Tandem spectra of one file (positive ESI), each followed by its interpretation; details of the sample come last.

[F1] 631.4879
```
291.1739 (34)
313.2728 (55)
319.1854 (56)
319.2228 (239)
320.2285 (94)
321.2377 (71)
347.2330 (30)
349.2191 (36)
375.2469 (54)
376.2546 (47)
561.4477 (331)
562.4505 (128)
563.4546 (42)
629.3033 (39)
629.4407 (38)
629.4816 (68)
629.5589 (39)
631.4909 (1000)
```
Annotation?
Tentative composition C37H68NaO6+. tR 565 s.
Assigned peaks: 631.4909 C37H68NaO6+ precursor; 375.2469 C21H36NaO4+; 321.2377 C18H34NaO3+; 319.2228 C18H32NaO3+; 319.1854 C17H28NaO4+; 313.2728 C19H37O3+

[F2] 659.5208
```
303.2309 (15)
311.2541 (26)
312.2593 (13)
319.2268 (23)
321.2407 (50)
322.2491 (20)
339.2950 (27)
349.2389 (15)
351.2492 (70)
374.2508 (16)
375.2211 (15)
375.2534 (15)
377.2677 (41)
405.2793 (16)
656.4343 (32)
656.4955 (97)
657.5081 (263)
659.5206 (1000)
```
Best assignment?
Ion formula C39H72NaO6+; adduct and structure open. This scan alone may not settle the call. tR 550 s.

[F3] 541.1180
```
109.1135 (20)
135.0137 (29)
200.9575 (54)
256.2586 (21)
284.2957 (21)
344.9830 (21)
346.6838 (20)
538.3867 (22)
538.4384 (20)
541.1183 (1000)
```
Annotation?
Reads as siloxane background ion. This scan alone may not settle the call. Estimated probability 0.93. tR 557 s.

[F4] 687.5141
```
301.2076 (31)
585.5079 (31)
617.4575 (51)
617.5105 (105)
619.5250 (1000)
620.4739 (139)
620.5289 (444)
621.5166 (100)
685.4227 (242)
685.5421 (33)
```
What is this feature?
Reads as inorganic or metal-containing ion. Estimated probability 0.80. tR 650 s.

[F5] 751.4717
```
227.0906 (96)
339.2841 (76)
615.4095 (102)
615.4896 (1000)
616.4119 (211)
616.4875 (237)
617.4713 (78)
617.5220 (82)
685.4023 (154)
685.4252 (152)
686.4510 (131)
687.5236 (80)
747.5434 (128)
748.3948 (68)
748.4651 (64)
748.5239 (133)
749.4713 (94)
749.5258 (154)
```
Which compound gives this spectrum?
Tentative composition C40H73KO8P+. Another ion of the same compound would help confirm this. Estimated probability 0.89. tR 592 s.
Assigned peaks: 685.4252 C35H67KO8P+ (C5H6 lost); 685.4023 C38H63KO6P+ (C2H10O2 lost); 227.0906 C11H15O5+

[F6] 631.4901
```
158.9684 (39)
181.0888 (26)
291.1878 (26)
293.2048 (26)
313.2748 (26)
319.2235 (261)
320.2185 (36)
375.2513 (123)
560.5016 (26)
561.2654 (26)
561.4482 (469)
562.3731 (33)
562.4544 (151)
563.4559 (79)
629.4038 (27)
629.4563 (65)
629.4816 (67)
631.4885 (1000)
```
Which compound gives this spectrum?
Tentative composition C37H68NaO6+. tR 561 s.
Assigned peaks: 375.2513 C21H36NaO4+; 313.2748 C19H37O3+

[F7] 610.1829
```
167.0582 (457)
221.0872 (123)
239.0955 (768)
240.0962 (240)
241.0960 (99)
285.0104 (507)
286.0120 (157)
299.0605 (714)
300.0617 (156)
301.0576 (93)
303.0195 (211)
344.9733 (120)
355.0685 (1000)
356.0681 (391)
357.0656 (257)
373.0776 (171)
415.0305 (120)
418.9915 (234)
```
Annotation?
Reads as siloxane background ion. Estimated probability 0.95. tR 583 s.

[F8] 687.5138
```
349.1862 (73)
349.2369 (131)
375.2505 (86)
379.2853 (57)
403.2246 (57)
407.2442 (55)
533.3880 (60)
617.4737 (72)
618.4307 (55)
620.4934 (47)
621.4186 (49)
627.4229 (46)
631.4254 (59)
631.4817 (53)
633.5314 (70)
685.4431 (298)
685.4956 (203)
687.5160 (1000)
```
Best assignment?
Tentative composition C40H72NaO7+. Another ion of the same compound would help confirm this. tR 549 s.

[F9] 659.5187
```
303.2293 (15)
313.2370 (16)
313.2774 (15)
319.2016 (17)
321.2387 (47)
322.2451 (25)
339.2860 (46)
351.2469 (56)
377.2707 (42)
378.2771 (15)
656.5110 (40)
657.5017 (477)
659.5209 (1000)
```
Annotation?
Ion formula C39H72NaO6+; adduct and structure open. tR 552 s.

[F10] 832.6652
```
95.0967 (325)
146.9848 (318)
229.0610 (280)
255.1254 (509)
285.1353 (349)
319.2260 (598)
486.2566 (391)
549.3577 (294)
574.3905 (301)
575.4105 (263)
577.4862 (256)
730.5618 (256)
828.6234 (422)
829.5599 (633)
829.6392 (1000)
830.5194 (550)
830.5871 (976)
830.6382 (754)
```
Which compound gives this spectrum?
Tentative composition C48H91NNaO8+. Another ion of the same compound would help confirm this. tR 613 s.

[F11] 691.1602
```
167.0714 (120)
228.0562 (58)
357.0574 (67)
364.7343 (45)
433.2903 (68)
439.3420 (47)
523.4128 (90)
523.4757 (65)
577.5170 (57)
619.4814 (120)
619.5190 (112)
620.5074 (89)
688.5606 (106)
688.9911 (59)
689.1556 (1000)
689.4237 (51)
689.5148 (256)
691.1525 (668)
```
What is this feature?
Ranked ion formulas (unconfirmed): C35H31O15+ (score 0.09, explains 33%). tR 616 s.

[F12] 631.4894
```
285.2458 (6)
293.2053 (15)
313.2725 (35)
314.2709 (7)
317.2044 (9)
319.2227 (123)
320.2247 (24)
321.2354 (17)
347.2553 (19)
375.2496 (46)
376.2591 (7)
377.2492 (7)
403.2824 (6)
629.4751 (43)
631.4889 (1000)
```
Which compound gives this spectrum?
C37H68NaO6+; most likely C37H68O6 as [M+Na]+. No structure assigned. Class: Glycerolipids. Estimated probability 0.93. tR 553 s.
Assigned peaks: 631.4889 C37H68NaO6+ precursor; 403.2824 C23H40NaO4+; 375.2496 C21H36NaO4+; 319.2227 C18H32NaO3+; 313.2725 C19H37O3+

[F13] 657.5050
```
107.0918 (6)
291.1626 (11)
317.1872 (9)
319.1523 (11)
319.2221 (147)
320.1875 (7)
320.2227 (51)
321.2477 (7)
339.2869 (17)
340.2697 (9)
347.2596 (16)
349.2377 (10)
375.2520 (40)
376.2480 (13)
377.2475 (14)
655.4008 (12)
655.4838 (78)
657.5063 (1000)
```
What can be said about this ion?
Tentative composition C39H70NaO6+. Estimated probability 0.83. tR 556 s.
Assigned peaks: 657.5063 C39H70NaO6+ precursor; 347.2596 C22H35O3+; 319.2221 C18H32NaO3+

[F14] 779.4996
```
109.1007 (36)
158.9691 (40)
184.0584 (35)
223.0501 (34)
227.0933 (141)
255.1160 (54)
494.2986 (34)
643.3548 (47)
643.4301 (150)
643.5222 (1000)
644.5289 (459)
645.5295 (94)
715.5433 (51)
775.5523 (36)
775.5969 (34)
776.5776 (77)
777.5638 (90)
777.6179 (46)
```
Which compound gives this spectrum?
Tentative composition C42H77KO8P+. Another ion of the same compound would help confirm this. Estimated probability 0.89. tR 618 s.

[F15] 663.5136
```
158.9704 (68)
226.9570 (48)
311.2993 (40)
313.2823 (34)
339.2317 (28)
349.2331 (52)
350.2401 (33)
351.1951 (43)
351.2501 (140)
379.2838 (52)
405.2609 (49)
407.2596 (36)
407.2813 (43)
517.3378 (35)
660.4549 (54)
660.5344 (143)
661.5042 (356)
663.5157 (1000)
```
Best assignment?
Tentative composition C38H72NaO7+. This scan alone may not settle the call. tR 549 s.

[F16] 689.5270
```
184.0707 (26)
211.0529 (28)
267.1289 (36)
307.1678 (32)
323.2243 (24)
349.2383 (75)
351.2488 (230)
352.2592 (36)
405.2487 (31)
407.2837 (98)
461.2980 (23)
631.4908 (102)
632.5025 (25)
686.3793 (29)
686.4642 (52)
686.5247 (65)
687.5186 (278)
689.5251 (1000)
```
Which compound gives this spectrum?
Ion formula C40H74NaO7+; adduct and structure open. This scan alone may not settle the call. tR 554 s.

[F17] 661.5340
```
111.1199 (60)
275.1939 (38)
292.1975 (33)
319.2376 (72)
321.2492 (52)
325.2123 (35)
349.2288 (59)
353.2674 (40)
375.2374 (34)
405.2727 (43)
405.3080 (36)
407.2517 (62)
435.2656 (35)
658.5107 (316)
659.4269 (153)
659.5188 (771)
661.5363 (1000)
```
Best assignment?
Ranked ion formulas (unconfirmed): C36H73N2O8+ (score 0.13, explains 86%). tR 567 s.

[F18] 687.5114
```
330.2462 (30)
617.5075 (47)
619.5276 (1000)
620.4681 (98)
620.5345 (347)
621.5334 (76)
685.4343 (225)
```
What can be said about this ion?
Reads as inorganic or metal-containing ion. Estimated probability 0.80. tR 649 s.

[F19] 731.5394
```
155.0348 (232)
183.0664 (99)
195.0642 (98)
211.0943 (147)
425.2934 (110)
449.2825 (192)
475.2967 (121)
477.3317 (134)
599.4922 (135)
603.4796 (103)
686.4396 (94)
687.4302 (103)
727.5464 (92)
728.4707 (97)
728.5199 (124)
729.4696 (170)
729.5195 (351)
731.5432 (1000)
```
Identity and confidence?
Tentative composition C40H77NO8P+. What was isolated is the M+1 isotope of that ion. tR 605 s.

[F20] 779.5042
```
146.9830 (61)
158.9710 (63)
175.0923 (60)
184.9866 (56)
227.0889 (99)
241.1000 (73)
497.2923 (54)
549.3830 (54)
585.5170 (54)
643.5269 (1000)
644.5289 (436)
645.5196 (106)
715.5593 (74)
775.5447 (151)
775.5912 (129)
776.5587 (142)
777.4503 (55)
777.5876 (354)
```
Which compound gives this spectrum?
Tentative composition C42H77KO8P+. Another ion of the same compound would help confirm this. Estimated probability 0.76. tR 625 s.
Assigned peaks: 643.5269 C41H71O5+; 227.0889 C11H15O5+

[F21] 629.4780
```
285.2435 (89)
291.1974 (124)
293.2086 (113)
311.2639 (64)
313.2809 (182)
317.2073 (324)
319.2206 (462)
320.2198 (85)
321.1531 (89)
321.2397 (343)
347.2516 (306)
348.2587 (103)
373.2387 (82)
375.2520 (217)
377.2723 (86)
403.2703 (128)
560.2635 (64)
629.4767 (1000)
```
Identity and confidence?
Tentative composition C37H66NaO6+. This scan alone may not settle the call. tR 551 s.

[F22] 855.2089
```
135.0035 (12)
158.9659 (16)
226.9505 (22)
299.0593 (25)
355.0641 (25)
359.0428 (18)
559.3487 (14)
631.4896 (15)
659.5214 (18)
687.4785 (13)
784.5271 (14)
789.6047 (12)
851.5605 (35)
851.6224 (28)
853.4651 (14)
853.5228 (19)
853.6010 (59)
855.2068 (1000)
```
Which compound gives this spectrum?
Tentative composition C42H40NaO18+. This scan alone may not settle the call. tR 558 s.

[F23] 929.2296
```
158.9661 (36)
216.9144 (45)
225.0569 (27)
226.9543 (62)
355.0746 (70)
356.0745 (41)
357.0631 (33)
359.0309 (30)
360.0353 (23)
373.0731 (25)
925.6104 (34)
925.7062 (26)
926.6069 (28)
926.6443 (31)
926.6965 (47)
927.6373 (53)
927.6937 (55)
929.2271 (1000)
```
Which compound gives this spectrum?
Reads as siloxane background ion. This scan alone may not settle the call. Estimated probability 0.93. tR 580 s.

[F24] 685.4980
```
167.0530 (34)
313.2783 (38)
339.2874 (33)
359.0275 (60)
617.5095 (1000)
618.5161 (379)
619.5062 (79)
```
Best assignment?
Reads as siloxane background ion. This scan alone may not settle the call. Estimated probability 0.93. tR 620 s.

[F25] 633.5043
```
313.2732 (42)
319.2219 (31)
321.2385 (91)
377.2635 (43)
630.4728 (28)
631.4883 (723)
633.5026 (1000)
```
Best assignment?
Tentative composition C37H70NaO6+. tR 550 s.

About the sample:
Source given for the study: animalia
Acquired on: maXis
Preparation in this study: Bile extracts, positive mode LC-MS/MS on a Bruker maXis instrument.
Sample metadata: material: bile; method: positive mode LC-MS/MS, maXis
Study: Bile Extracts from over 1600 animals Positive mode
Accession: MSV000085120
